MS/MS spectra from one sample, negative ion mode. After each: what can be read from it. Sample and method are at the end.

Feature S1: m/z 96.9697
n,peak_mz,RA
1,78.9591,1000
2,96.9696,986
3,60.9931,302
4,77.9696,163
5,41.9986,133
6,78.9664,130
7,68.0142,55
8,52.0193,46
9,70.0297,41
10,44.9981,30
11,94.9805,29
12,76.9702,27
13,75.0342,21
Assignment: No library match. Formula: undetermined. Precursor loses H2O to 78.9591, HCl to 60.9931. It comes off at 211 s. Energy setting: 30.

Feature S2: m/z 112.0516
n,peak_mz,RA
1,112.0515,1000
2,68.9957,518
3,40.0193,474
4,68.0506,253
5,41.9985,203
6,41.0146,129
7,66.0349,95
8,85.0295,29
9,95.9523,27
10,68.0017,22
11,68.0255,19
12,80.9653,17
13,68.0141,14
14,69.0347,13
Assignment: Likely formula C4H7N3O ([M-H]-, ion C4H6N3O-). The spectrum may be mixed. It comes off at 217 s. Energy setting: 30.

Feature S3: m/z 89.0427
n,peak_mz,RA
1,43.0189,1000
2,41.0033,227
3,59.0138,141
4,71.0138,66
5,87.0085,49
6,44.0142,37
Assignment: Tentative composition C4H9S-. The spectrum may be mixed. It comes off at 218 s. Energy setting: 30.

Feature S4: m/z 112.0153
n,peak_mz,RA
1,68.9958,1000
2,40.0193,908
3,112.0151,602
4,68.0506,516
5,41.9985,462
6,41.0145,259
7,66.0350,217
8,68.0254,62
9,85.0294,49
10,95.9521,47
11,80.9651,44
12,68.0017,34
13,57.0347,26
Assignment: Likely formula C3H3N3O2 ([M-H]-, ion C3H2N3O2-). The spectrum may be mixed. It comes off at 217 s. Energy setting: 30.

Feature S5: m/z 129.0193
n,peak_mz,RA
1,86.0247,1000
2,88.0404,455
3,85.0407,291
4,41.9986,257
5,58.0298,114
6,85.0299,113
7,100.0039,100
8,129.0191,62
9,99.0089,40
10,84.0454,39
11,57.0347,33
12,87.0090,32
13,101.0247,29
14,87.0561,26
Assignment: Tentative composition C5H5O4-. Some main peaks are unassigned, so the spectrum may be mixed. The spectrum may be mixed. It comes off at 214 s. Energy setting: 30.

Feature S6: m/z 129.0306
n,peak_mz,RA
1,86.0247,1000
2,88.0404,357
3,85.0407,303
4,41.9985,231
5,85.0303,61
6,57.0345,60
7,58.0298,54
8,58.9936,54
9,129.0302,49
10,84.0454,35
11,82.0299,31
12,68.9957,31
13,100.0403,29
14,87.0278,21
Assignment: Tentative composition C4H5N2O3-. Estimated probability 0.79. It comes off at 215 s. Energy setting: 30.
Peak formulas, by exact mass: 41.9985 CNO- (C3H5NO2 lost) | 57.0345 C3H5O- (CN2O2 lost) | 58.0298 C2H4NO- (C2HNO2 lost) | 85.0407 C3H5N2O- (CO2 lost) | 86.0247 C3H4NO2- (HNCO lost) | 129.0302 precursor

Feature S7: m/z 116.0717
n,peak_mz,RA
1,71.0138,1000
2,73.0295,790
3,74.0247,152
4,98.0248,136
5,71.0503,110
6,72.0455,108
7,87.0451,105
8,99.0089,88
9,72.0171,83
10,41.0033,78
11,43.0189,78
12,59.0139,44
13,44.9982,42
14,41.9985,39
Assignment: Likely formula C5H11NO2 ([M-H]-, ion C5H10NO2-). A better scan would help confirm this. Estimated probability 0.90. The spectrum may be mixed. It comes off at 214 s. Energy setting: 30.
Peak formulas, by exact mass: 41.0033 C2HO- (C3H9NO lost) | 43.0189 C2H3O- (C3H7NO lost) | 44.9982 CHO2- (C4H9N lost) | 59.0139 C2H3O2- (C3H7N lost) | 71.0138 C3H3O2- (C2H7N lost) | 71.0503 C4H7O- (CH3NO lost) | 72.0455 C3H6NO- (C2H4O lost) | 73.0295 C3H5O2- (C2H5N lost) | 74.0247 C2H4NO2- (C3H6 lost) | 87.0451 C4H7O2- (CH3N lost)

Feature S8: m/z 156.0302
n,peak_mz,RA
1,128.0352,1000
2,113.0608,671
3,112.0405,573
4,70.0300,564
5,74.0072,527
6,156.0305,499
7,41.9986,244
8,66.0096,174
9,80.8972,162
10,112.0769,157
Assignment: Tentative composition C6H6NO4-. Estimated probability 0.82. It comes off at 212 s. Energy setting: 30.
Peak formulas, by exact mass: 41.9986 CNO- (C5H6O3 lost) | 70.0300 C3H4NO- (C3H2O3 lost) | 112.0405 C5H6NO2- (CO2 lost) | 128.0352 C5H6NO3- (CO lost) | 156.0305 precursor

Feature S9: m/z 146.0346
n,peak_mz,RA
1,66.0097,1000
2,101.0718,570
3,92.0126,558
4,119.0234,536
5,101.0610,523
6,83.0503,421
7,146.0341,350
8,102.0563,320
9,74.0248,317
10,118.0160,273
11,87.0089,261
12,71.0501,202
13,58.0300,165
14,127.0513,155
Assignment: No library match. Formula: undetermined. Precursor loses HCN to 119.0234. By mass alone: 87.0089 C3H3O3-, 83.0503 C5H7O-, 74.0248 C2H4NO2-. The spectrum may be mixed. It comes off at 212 s. Energy setting: 30.

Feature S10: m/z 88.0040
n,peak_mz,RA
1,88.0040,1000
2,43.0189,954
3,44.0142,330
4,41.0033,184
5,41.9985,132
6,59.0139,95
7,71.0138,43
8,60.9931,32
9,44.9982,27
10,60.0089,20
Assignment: The ion is C2H2NO3-. It comes off at 217 s. Energy setting: 30.

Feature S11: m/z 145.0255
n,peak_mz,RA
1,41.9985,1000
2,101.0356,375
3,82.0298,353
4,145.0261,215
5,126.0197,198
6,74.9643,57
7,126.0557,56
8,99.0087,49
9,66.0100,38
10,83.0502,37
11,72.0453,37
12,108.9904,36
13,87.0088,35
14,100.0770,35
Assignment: Likely formula C4H6N2O4 ([M-H]-, ion C4H5N2O4-). Estimated probability 0.73. It comes off at 217 s. Energy setting: 30.
Peak formulas, by exact mass: 41.9985 CNO- (C3H5NO3 lost) | 101.0356 C3H5N2O2- (CO2 lost) | 145.0261 precursor

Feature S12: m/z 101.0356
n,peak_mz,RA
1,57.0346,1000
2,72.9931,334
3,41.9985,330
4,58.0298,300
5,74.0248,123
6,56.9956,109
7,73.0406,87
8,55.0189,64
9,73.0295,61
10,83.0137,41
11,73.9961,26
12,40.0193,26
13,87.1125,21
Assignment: The ion is C3H5N2O2-. The spectrum may be mixed. It comes off at 217 s. Energy setting: 30.

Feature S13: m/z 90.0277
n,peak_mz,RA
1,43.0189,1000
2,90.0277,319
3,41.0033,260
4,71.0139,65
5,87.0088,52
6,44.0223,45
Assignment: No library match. Formula: undetermined. It comes off at 215 s. Energy setting: 30.

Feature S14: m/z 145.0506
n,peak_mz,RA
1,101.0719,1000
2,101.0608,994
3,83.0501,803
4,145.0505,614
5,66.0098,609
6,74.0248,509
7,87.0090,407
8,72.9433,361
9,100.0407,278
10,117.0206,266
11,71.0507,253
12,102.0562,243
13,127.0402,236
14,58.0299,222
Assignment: The ion is C6H9O4-. The spectrum may be mixed. It comes off at 212 s. Energy setting: 30.

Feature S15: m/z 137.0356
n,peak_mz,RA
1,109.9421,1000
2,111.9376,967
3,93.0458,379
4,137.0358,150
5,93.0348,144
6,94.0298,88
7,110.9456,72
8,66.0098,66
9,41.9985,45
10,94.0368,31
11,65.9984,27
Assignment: Tentative composition C6H5N2O2-. The spectrum may be mixed. It comes off at 213 s. Energy setting: 30.

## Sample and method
Acquired on: Thermo Orbitrap Exploris 120
Study design: Untargeted metabolomics of wild-type and CRISPR TIGAR-knockout HT-29 Cl.16E goblet-like colon cells grown in bicarbonate-free DMEM with dialyzed serum. The design compares knockout with wild type, three biological replicates each, to see effects on the pentose phosphate pathway.
Preparation in this study: Cells scraped in cold 80% methanol, sonicated, dried under nitrogen, reconstituted; HILIC (BEH Amide) negative-mode Orbitrap Exploris 120, m/z 70-1050, MS2 HCD; pooled QC injected every 10 runs.
Run type: pooled QC
Sample metadata: chromatography: HILIC; ACQUITY UPLC BEH Amide (150 x 2.1 mm, 1.7 μm); material: Tumor cells
Study: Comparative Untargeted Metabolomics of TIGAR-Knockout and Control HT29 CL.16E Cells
